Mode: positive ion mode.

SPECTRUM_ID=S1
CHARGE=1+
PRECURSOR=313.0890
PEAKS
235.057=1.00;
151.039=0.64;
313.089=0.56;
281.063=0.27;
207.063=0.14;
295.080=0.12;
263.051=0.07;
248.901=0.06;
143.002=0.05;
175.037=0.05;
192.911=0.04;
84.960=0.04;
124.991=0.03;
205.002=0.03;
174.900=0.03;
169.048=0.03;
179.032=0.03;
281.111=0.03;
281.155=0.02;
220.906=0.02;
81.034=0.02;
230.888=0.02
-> Ion formula probably C12H18NaO8+. This ion alone may not settle the call. It comes off at 155 s.
Peaks: 313.089 precursor; 295.080 C12H16NaO7+ (loss of H2O); 281.063 C11H14NaO7+ (loss of CH4O); 235.057 C10H12NaO5+ (loss of C2H6O3); 207.063 C9H12NaO4+; 175.037 C8H8NaO3+; 151.039 C8H7O3+

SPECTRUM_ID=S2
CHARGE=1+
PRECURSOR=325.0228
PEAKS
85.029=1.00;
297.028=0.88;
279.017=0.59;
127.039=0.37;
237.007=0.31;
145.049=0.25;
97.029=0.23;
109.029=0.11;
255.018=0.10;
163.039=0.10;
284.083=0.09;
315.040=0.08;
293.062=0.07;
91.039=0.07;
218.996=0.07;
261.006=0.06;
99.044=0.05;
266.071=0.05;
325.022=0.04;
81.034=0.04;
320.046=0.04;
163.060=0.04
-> Neutral losses: CO to 297.028, CH2O2 to 279.017. Tentative formulas, best first: C10H13O10S+, score 0.57. The first would be C10H12O10S as [M+H]+. Assuming C10H13O10S+: main product ions: 297.028 C9H13O9S+, 279.017 C9H11O8S+, 261.006 C9H9O7S+, 255.018 C7H11O8S+, 237.007 C7H9O7S+, 218.996 C7H7O6S+, 163.039 C9H7O3+, 145.049 C6H9O4+, 127.039 C6H7O3+, 109.029 C6H5O2+, 99.044 C5H7O2+, 97.029 C5H5O2+, 91.039 C3H7O3+, 85.029 C4H5O2+. It comes off at 160 s.

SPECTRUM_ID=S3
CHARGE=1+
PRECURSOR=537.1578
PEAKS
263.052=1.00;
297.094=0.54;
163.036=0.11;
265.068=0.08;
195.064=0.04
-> Ion C23H30NaO13+, likely [M+Na]+ of C23H30O13; structure open. It comes off at 162 s.
Peaks: 297.094 C12H18NaO7+; 265.068 C11H14NaO6+; 263.052 C11H12NaO6+; 163.036 C7H8NaO3+

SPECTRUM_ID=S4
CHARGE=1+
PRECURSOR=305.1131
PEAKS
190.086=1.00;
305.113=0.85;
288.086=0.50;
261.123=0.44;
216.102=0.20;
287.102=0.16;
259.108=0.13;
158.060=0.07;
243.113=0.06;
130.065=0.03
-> Ion C15H17N2O5+, likely [M+H]+ of C15H16N2O5; structure open. It comes off at 153 s.
Peaks: 305.113 precursor; 288.086 C15H14NO5+ (loss of NH3); 287.102 C15H15N2O4+ (loss of H2O); 261.123 C14H17N2O3+ (loss of CO2); 259.108 C14H15N2O3+ (loss of CH2O2); 243.113 C14H15N2O2+ (loss of CH2O3); 216.102 C13H14NO2+ (loss of C2H3NO3); 190.086 C11H12NO2+; 158.060 C10H8NO+

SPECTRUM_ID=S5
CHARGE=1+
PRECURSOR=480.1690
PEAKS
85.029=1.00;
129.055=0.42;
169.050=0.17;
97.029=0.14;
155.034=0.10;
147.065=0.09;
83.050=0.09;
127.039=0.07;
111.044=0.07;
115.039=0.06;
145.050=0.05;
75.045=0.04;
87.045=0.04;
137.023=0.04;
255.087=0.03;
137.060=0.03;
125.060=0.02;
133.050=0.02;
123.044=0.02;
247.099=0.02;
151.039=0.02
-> Ion formula probably C19H30NO13+. This scan alone may not settle the call. It comes off at 150 s.
Peaks: 169.050 C8H9O4+; 155.034 C7H7O4+; 147.065 C6H11O4+; 145.050 C6H9O4+; 129.055 C6H9O3+; 127.039 C6H7O3+; 115.039 C5H7O3+; 111.044 C6H7O2+; 97.029 C5H5O2+; 87.045 C4H7O2+; 85.029 C4H5O2+; 83.050 C5H7O+; 75.045 C3H7O2+

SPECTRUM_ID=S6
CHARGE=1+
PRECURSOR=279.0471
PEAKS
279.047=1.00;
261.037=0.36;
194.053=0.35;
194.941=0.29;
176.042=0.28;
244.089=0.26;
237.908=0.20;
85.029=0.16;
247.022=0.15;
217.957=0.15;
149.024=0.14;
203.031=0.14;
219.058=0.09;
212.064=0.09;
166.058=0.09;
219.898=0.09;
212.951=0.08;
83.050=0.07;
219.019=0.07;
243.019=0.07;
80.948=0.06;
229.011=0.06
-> Neutral losses: H2O to 261.037, CH4O to 247.022. Small ions: 83.050 C5H7O+. It comes off at 150 s.

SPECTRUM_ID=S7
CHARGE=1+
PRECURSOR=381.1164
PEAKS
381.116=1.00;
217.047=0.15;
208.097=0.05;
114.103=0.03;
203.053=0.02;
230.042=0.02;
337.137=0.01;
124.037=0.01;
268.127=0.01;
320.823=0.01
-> Ion formula probably C16H22NaO9+. This scan alone may not settle the call. It comes off at 153 s.
Peaks: 381.116 precursor; 230.042 C9H10O7+•; 217.047 C10H10NaO4+; 203.053 C6H12NaO6+

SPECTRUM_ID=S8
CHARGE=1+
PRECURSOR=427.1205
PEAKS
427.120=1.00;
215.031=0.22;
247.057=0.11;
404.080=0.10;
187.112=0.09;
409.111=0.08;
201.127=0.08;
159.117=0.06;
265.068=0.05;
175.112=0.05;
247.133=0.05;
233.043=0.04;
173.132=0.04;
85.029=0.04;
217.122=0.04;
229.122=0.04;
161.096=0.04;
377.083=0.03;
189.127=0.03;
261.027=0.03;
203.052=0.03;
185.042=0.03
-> [M+Na]+ of C17H24O11; a weak lead is Theviridoside, COC(=O)C1=COC(OC2OC(CO)C(O)C(O)C2O)C2C(CO)=CCC12O or something close to it. It comes off at 160 s.
Peaks: 427.120 precursor; 409.111 C17H22NaO10+ (loss of H2O); 265.068 C11H14NaO6+; 247.133 C15H19O3+; 247.057 C11H12NaO5+; 233.043 C10H10NaO5+; 229.122 C15H17O2+; 217.122 C14H17O2+; 215.031 C10H8NaO4+; 203.052 C6H12NaO6+; 201.127 C14H17O+; 189.127 C13H17O+; 187.112 C13H15O+; 185.042 C6H10NaO5+; 175.112 C12H15O+; 173.132 C13H17+; 161.096 C11H13O+; 159.117 C12H15+; 85.029 C4H5O2+
Structure candidates for C17H24O11 [M+Na]+, most likely first: Theviridoside, COC(=O)C1=COC(OC2OC(CO)C(O)C(O)C2O)C2C(CO)=CCC12O, p=18%; hastatoside, COC(=O)C1=COC(OC2OC(CO)C(O)C(O)C2O)C2C(C)CC(=O)C12O, p=6%; gardenoside, COC(=O)C1=COC(OC2OC(CO)C(O)C(O)C2O)C2C1C=CC2(O)CO, p=6%; COC(=O)C1=COC(OC2OC(CO)C(O)C(O)C2O)C2C1(O)CC1OC12C, p=5%; not listed, p=65%

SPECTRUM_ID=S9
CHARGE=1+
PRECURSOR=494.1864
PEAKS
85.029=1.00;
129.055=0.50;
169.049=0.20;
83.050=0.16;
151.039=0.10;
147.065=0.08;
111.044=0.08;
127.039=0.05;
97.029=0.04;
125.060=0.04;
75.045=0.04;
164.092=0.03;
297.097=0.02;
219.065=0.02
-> [M+NH4]+ of C20H28O13; a weak lead is COc1cc(C(=O)O)ccc1OC1OC(CO)C(O)C(O)C1OC1OC(C)C(O)C(O)C1O or something close to it. Class: Tannins. It comes off at 148 s.
Peaks: 169.049 C8H9O4+; 151.039 C8H7O3+; 147.065 C6H11O4+; 129.055 C6H9O3+; 127.039 C6H7O3+; 125.060 C7H9O2+; 111.044 C6H7O2+; 97.029 C5H5O2+; 85.029 C4H5O2+; 83.050 C5H7O+

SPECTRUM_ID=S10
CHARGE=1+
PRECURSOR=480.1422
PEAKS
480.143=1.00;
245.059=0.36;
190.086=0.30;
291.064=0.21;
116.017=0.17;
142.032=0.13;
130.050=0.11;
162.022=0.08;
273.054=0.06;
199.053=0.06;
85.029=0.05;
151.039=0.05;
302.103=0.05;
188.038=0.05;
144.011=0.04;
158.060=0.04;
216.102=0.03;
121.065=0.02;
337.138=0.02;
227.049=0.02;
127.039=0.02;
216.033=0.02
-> Small ions: 130.050 C5H8NO3+, 127.039 C6H7O3+, 121.065 C8H9O+, 85.029 C4H5O2+. It comes off at 160 s.

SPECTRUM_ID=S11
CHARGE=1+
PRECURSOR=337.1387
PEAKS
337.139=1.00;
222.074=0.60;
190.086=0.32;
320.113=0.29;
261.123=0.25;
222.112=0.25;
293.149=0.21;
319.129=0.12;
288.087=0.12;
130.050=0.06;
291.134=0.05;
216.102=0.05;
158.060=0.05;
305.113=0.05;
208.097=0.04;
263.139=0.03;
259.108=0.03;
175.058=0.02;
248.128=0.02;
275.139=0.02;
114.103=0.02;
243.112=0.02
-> Ion formula probably C16H21N2O6+. This scan alone may not settle the call. It comes off at 147 s.
Peaks: 337.139 precursor; 320.113 C16H18NO6+ (loss of NH3); 319.129 C16H19N2O5+ (loss of H2O); 293.149 C15H21N2O4+ (loss of CO2); 291.134 C15H19N2O4+ (loss of CH2O2); 288.087 C15H14NO5+ (loss of CH7NO); 263.139 C14H19N2O3+ (loss of C2H2O3); 261.123 C14H17N2O3+ (loss of C2H4O3); 259.108 C14H15N2O3+ (loss of C2H6O3); 216.102 C13H14NO2+; 208.097 C11H14NO3+; 190.086 C11H12NO2+; 158.060 C10H8NO+; 130.050 C5H8NO3+

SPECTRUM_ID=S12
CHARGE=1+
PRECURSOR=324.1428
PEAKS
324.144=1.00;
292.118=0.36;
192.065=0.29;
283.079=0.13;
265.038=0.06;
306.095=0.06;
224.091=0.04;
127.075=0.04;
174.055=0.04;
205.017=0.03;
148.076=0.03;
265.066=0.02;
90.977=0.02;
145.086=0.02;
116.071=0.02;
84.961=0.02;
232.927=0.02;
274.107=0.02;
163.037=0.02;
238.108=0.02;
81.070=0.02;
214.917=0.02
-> Neutral losses: CH4O to 292.118. Small ions: 145.086 C7H13O3+, 127.075 C7H11O2+, 116.071 C5H10NO2+. It comes off at 146 s.

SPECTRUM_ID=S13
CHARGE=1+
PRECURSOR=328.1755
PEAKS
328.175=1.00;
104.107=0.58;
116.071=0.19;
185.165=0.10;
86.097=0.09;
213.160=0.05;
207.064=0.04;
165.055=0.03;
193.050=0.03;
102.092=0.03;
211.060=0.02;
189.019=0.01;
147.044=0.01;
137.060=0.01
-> Ion formula probably C16H26NO6+. This ion alone may not settle the call. It comes off at 158 s.
Peaks: 328.175 precursor; 165.055 C9H9O3+; 116.071 C5H10NO2+; 104.107 C5H14NO+; 102.092 C5H12NO+; 86.097 C5H12N+

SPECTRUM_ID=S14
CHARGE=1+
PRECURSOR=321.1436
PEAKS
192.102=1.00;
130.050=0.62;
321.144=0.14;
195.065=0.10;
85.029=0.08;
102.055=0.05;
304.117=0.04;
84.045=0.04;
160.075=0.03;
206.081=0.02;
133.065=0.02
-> Ion C16H21N2O5+, likely [M+H]+ of C16H20N2O5; structure open. It comes off at 156 s.
Peaks: 321.144 precursor; 195.065 C10H11O4+; 192.102 C11H14NO2+; 130.050 C5H8NO3+; 102.055 C4H8NO2+; 85.029 C4H5O2+

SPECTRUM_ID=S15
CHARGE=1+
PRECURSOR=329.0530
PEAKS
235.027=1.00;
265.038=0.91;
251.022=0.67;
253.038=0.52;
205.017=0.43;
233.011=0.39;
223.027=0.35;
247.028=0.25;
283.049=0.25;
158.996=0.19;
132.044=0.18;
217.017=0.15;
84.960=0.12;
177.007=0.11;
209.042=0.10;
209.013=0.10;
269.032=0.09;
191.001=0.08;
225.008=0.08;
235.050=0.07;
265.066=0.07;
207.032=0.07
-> Neutral losses: CH2O2 to 283.049, CH2O2 + H2O to 265.038. Tentative formulas, best first: C13H14ClN2O6+, score 0.42; C10H17O10S+, score 0.14. It comes off at 145 s.

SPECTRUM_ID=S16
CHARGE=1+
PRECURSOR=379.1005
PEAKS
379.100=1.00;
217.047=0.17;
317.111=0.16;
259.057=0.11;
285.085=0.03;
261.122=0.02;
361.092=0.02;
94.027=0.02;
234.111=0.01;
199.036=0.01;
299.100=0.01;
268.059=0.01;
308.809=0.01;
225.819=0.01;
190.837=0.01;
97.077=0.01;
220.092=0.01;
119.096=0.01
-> Ion formula probably C16H20NaO9+. This scan alone may not settle the call. It comes off at 155 s.

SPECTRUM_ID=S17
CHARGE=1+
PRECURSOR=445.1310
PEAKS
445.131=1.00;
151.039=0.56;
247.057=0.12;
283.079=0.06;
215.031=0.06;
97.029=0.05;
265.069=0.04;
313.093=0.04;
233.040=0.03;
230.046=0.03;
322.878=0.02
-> [M+Na]+ of C17H26O12; a weak lead is Lamiide, COC(=O)C1=COC(OC2OC(CO)C(O)C(O)C2O)C2C1(O)CC(O)C2(C)O or something close to it. Class: Prenol lipids. It comes off at 158 s.
Peaks: 445.131 precursor; 313.093 C14H17O8+; 283.079 C11H16NaO7+; 265.069 C11H14NaO6+; 247.057 C11H12NaO5+; 151.039 C8H7O3+; 97.029 C5H5O2+
Structure candidates for C17H26O12 [M+Na]+, most likely first: Lamiide, COC(=O)C1=COC(OC2OC(CO)C(O)C(O)C2O)C2C1(O)CC(O)C2(C)O, p=7%; COC(=O)C1=COC(OC2OC(CO)C(O)C(O)C2O)C2C(C)(O)CC(O)C12O, p=6%; not listed, p=87%

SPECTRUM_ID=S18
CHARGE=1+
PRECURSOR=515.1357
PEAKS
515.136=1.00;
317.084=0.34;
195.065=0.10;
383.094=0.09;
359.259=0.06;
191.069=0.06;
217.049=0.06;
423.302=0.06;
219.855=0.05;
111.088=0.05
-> Ion formula probably C20H28NaO14+. This scan alone may not settle the call. It comes off at 152 s.

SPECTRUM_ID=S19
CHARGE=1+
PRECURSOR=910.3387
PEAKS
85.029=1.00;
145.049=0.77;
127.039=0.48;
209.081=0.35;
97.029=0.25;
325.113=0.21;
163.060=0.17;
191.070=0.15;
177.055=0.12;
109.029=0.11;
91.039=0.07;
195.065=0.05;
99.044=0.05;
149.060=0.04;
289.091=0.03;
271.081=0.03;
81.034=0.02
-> Ion C35H60NO26+, likely [M+NH4]+ of C35H56O26; structure open. It comes off at 154 s.
Peaks: 325.113 C12H21O10+; 209.081 C11H13O4+; 195.065 C10H11O4+; 191.070 C11H11O3+; 177.055 C10H9O3+; 163.060 C6H11O5+; 149.060 C9H9O2+; 145.049 C6H9O4+; 127.039 C6H7O3+; 109.029 C6H5O2+; 99.044 C5H7O2+; 97.029 C5H5O2+; 91.039 C3H7O3+; 85.029 C4H5O2+

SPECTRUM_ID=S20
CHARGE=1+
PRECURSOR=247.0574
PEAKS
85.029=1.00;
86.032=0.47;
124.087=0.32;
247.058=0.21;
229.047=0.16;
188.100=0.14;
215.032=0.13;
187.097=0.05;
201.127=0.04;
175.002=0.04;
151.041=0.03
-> Ion formula probably C11H12NaO5+. This ion alone may not settle the call. It comes off at 147 s.
Peaks: 247.058 precursor; 229.047 C11H10NaO4+ (loss of H2O); 215.032 C10H8NaO4+ (loss of CH4O); 85.029 C4H5O2+

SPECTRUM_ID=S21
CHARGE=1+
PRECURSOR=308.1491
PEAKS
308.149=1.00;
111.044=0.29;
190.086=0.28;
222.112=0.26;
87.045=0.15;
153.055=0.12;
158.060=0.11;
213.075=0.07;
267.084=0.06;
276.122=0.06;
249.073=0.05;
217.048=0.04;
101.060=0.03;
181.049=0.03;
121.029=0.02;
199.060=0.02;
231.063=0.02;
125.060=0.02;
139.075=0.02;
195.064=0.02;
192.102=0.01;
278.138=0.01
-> Ion formula C16H22NO5+; adduct and structure open. This scan alone may not settle the call. It comes off at 153 s.
Peaks: 308.149 precursor; 278.138 C15H20NO4+ (loss of CH2O); 222.112 C12H16NO3+ (loss of C4H6O2); 213.075 C10H13O5+ (loss of C6H9N); 199.060 C9H11O5+; 192.102 C11H14NO2+; 190.086 C11H12NO2+; 181.049 C9H9O4+; 158.060 C10H8NO+; 153.055 C8H9O3+; 139.075 C8H11O2+; 125.060 C7H9O2+; 121.029 C7H5O2+; 111.044 C6H7O2+; 101.060 C5H9O2+; 87.045 C4H7O2+

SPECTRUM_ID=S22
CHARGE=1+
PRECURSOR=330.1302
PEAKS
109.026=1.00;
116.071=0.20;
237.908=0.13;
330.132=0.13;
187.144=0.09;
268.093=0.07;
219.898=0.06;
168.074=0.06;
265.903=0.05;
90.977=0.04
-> Ion formula probably C16H21NNaO5+. This ion alone may not settle the call. It comes off at 151 s.
Peaks: 330.132 precursor; 116.071 C5H10NO2+; 109.026 C4H6NaO2+

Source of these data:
Sample origin: Stachytarpheta cayennensis
MS platform: Q Exactive
This injection: latitude and longitude as deposited: 21.63 N, 158.04 W; material: plant; extract: methanol-water (4:1); method: C18 reverse phase, positive mode, Q Exactive
Project: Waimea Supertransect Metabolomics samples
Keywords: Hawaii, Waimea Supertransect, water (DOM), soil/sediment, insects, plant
